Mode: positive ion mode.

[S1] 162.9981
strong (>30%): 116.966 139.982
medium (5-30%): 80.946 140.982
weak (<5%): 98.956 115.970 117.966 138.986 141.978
Reads as inorganic or metal-containing ion. Retention time: 98 s.

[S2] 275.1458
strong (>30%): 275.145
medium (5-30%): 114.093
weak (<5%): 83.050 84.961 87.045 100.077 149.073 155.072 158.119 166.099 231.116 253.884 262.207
Best ion formula, uncertain: C11H24NaO6+. This ion alone may not settle the call. Retention time: 104 s.

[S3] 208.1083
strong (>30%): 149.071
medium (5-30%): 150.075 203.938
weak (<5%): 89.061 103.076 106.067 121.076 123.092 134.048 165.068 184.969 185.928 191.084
C10H14N3O2+; most likely C10H13N3O2 as [M+H]+. No structure assigned. Retention time: 101 s.

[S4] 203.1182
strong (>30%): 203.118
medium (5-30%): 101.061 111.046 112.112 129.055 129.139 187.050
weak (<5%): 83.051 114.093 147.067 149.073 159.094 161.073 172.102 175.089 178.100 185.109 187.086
Mass differences fit H2O to 185.109, C3H6 to 161.073. Best ion formula, uncertain: C12H15N2O+. Retention time: 103 s.

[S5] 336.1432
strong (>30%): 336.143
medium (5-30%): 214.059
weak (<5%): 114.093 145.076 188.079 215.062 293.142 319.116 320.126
Mass differences fit NH3 to 319.116. C16H19N5NaO2+; most likely C16H19N5O2 as [M+Na]+. No structure assigned. Retention time: 102 s.

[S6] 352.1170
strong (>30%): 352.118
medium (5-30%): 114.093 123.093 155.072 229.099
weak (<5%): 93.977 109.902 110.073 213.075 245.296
Low-mass fragments fit 123.093 C7H11N2+. Candidate ion formulas, none certain: C16H22N3O2S2+ (score 0.09, explains 84%). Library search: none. Retention time: 100 s.

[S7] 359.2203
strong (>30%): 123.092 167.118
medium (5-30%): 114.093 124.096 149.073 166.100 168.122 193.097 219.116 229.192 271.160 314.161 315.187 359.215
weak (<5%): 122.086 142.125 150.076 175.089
Mass differences fit C2H7N to 314.161. Best ion formula, uncertain: C18H27N6O2+. Retention time: 102 s.

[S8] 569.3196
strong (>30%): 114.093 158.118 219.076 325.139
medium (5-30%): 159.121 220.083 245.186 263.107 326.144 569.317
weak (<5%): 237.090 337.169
Best ion formula, uncertain: C27H45N4O9+. Retention time: 100 s.

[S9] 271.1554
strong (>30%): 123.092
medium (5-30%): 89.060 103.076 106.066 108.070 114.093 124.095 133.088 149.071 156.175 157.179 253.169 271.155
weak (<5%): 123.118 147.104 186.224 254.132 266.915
C15H19N4O+; most likely C15H18N4O as [M+H]+. No structure assigned. Retention time: 106 s.
Possible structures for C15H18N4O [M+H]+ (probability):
- 1,3-bis(5-amino-2-methylphenyl)urea, Cc1ccc(N)cc1NC(=O)Nc1cc(N)ccc1C, p=0.32
- 1,3-bis(3-amino-4-methylphenyl)urea, Cc1ccc(NC(=O)Nc2ccc(C)c(N)c2)cc1N, p=0.12
- something else, p=0.56

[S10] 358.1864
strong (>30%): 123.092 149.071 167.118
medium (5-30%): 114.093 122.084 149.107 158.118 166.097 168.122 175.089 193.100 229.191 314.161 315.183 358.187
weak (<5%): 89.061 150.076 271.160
Mass differences fit HNCO to 315.183. C18H24N5O3+; most likely C18H23N5O3 as [M+H]+. No structure assigned. Retention time: 105 s.

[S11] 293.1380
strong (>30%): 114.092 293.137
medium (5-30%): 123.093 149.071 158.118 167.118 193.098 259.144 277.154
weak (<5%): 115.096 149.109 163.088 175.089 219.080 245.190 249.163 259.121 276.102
Best ion formula, uncertain: C15H18N4NaO+. This ion alone may not settle the call. Retention time: 98 s.

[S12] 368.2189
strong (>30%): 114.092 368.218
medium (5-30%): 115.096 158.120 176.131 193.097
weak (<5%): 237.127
Low-mass fragments fit 158.120 C8H16NO2+. Candidate ion formulas, none certain: C18H30N3O5+ (score 0.29, explains 87%). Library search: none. Retention time: 104 s.

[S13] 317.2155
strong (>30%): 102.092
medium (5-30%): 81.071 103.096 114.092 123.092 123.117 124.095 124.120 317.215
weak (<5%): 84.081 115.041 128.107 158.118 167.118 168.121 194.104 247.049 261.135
C16H30NO5+; most likely C16H29NO5 as [M+H]+. No structure assigned. What was isolated is the M+1 isotope of that ion. Retention time: 101 s.

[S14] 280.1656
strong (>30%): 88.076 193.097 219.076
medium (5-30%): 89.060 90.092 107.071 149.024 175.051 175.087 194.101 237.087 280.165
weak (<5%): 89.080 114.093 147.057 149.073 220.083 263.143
Best ion formula, uncertain: C14H22N3O3+. Retention time: 103 s.

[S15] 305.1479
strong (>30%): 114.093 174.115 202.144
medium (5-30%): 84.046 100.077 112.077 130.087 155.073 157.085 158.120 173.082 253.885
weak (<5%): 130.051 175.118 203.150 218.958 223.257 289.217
Low-mass fragments fit 158.120 C8H16NO2+, 114.093 C6H12NO+, 100.077 C5H10NO+, 84.046 C4H6NO+. Candidate ion formulas, none certain: C16H21N2O4+ (score 0.41, explains 76%). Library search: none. Retention time: 103 s.

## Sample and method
Organism: Homo sapiens
MS platform: Q Exactive
Preparation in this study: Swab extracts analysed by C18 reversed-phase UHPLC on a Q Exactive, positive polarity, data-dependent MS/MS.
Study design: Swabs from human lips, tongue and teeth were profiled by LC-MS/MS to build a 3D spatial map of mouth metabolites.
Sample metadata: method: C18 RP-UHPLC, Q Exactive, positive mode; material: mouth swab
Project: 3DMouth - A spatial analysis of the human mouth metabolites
Keywords: Human, Swab, Mouth, Teeth
